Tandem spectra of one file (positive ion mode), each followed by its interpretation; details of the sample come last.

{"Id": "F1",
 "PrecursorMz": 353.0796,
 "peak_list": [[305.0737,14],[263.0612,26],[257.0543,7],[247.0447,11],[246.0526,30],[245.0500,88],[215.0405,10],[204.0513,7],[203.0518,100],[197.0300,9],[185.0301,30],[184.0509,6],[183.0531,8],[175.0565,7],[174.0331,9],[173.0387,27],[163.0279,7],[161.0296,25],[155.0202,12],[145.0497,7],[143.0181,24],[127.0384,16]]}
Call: Best ion formula, uncertain: C15H23NaO2PS2+. This scan alone may not settle the call. tR 0.2 min.

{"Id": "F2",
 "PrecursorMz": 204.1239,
 "peak_list": [[202.1804,7],[173.0311,7],[161.0322,8],[155.0187,4],[145.0509,5,"C6H9O4+ (C3H9N lost)"],[144.1034,15,"C7H14NO2+ (C2H4O2 lost)"],[131.0207,7],[129.0772,6],[119.0209,5],[113.0087,6],[102.0912,15,"C5H12NO+ (C4H6O3 lost)"],[85.0653,6,"C5H9O+ (C4H9NO3 lost)"],[85.0291,100,"C4H5O2+ (C5H13NO2 lost)"],[84.0793,6,"C5H10N+ (C4H8O4 lost)"]]}
Call: [M]+ of C9H18NO4; a weak lead is Acetylcarnitine, CC(=O)OC(CC(=O)O)C[N+](C)(C)C or something close to it. (p = 0.62). tR 0.3 min.
Candidates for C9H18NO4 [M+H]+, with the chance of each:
  Acetylcarnitine, CC(=O)OC(CC(=O)O)C[N+](C)(C)C (0.30)
  not listed (0.70)

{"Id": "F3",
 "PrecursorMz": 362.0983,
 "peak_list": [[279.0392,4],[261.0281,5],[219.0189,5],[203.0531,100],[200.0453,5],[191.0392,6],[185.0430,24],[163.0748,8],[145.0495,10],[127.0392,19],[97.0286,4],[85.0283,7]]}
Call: Ranked ion formulas (unconfirmed): C16H16N3O7+, score 0.42. tR 0.3 min.

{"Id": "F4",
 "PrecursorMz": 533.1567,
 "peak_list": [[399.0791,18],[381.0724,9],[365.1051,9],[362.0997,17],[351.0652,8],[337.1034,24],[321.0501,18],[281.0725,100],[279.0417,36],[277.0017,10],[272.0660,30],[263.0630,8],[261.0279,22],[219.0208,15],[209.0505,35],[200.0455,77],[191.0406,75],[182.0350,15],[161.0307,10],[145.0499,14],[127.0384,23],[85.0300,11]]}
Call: Precursor loses C12H20O10 to 209.0505. Small ions: 85.0300 C4H5O2+. tR 0.3 min.

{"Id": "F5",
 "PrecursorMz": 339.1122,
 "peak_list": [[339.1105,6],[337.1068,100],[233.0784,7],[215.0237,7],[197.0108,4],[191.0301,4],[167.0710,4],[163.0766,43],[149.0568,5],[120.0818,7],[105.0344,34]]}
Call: [M+Na]+ of C18H18O5; best candidate, uncertain: Diethylene glycol dibenzoate, O=C(OCCOCCOC(=O)c1ccccc1)c1ccccc1. The selected precursor is its M+2 isotope peak. (p = 0.64). tR 0.5 min.

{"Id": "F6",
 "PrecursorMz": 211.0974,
 "peak_list": [[149.0609,50,"C9H9O2+ (C2H6O2 lost)"],[106.0371,5],[105.0346,100,"C7H5O+ benzoyl"],[95.0493,11,"C6H7O+ (C5H8O3 lost)"],[77.0392,7,"C6H5+ phenyl"]]}
Call: Likely 2-(2-Hydroxyethoxy)ethyl benzoate, O=C(OCCOCCO)c1ccccc1 (C11H14O4, [M+H]+). Likely class: Benzene and substituted derivatives. (p = 0.75). tR 0.6 min.
Candidates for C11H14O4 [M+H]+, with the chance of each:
  2-(2-Hydroxyethoxy)ethyl benzoate, O=C(OCCOCCO)c1ccccc1 (0.75)
  not listed (0.25)

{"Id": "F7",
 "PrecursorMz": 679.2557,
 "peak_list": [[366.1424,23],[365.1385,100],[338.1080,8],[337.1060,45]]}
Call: Ranked ion formulas (unconfirmed): C31H44NaO15+, score 0.09. tR 0.7 min.

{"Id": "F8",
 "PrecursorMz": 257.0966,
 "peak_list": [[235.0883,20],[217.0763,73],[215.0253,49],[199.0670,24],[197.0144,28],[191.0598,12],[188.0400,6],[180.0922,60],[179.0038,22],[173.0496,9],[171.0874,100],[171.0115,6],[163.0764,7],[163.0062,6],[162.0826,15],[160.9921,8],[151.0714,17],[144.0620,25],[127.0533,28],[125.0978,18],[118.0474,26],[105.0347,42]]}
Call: Likely metal adduct ion. (p = 0.50). tR 1.0 min.

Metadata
Organism or sample type: Homo sapiens
Instrument: maXis
Preparation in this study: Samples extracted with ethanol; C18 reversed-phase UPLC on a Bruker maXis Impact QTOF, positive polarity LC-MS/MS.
Method: C18 RP-UPLC maXis Impact positive mode
Material: oral cavity swab
Clinical group: healthy late preterm infant
